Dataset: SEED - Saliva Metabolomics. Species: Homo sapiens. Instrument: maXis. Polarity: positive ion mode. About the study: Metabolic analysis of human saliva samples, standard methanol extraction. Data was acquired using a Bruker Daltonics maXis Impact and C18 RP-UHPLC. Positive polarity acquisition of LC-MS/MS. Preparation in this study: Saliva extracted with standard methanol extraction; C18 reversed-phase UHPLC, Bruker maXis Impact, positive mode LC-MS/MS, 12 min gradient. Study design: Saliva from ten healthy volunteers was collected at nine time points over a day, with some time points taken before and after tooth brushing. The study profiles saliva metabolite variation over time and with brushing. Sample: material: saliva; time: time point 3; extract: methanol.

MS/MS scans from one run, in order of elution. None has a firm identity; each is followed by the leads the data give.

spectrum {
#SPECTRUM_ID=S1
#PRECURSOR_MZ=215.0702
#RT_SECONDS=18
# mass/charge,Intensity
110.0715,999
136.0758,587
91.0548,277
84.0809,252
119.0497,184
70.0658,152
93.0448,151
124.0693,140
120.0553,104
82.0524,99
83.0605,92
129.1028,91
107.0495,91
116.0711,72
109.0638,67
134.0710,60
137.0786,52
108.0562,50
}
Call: Small ions: 91.0548 C7H7+, 84.0809 C5H10N+, 83.0605 C4H7N2+, 70.0658 C4H8N+. Ranked ion formulas (unconfirmed): C8H12ClN4O+ (79% of fragment height).

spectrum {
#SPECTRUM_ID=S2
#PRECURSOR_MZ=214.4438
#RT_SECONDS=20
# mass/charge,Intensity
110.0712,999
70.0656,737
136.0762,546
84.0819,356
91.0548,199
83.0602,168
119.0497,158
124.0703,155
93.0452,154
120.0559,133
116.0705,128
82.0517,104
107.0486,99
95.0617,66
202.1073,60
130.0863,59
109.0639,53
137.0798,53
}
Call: No confident match or formula.

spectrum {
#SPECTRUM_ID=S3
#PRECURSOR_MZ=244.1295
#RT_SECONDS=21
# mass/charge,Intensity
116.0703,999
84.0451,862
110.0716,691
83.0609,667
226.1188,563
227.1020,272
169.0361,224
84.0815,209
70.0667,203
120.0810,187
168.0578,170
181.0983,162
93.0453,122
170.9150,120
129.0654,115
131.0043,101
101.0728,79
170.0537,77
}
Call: Precursor loses NH3 to 227.1020, H2O to 226.1188. Main product ions: 116.0703 C5H10NO2+, 84.0451 C4H6NO+. [M+H]+ of C10H17N3O4; a weak lead is glutaminylproline, NC(=O)CCC(N)C(=O)N1CCCC1C(=O)O or something close to it. Class: Carboxylic acids and derivatives. (p = 0.54).
Chance of each structure for C10H17N3O4 [M+H]+: 0.54 glutaminylproline, NC(=O)CCC(N)C(=O)N1CCCC1C(=O)O | 0.46 other

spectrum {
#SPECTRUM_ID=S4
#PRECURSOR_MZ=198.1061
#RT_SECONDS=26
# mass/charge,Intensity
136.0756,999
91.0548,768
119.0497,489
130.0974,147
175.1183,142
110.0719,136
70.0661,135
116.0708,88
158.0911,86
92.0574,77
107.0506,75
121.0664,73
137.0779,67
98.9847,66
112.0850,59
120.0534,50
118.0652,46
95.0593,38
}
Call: Small ions: 91.0548 C7H7+, 70.0661 C4H8N+.

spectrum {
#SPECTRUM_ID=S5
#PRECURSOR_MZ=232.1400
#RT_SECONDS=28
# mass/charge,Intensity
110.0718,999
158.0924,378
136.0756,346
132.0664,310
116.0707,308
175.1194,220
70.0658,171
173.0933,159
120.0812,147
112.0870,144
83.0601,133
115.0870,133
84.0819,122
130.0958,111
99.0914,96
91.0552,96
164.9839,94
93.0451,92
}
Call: Small ions: 115.0870 C5H11N2O+, 99.0914 C5H11N2+. Ranked ion formulas (unconfirmed): C8H18N5O3+ (93% of fragment height).

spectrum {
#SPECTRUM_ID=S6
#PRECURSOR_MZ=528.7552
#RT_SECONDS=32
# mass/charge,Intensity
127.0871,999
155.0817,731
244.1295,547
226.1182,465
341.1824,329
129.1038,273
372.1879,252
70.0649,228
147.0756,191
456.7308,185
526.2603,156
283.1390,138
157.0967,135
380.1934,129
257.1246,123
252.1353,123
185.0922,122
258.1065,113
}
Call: Small ions: 147.0756 C5H11N2O3+, 129.1038 C6H13N2O+, 70.0649 C4H8N+.

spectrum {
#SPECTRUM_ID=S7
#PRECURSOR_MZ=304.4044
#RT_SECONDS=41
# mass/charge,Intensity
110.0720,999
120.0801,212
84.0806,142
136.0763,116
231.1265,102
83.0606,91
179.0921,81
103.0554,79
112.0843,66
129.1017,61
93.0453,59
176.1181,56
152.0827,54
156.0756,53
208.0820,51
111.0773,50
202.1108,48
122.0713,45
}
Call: Small ions: 103.0554 C8H7+, 84.0806 C5H10N+, 83.0606 C4H7N2+.

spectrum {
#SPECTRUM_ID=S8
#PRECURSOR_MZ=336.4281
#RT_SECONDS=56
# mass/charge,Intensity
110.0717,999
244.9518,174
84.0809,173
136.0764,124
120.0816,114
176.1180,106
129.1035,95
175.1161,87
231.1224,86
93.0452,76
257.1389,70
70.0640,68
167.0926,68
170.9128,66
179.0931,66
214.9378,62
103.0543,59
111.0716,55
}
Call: Small ions: 129.1035 C6H13N2O+, 120.0816 C8H10N+, 103.0543 C8H7+, 84.0809 C5H10N+, 70.0640 C4H8N+.
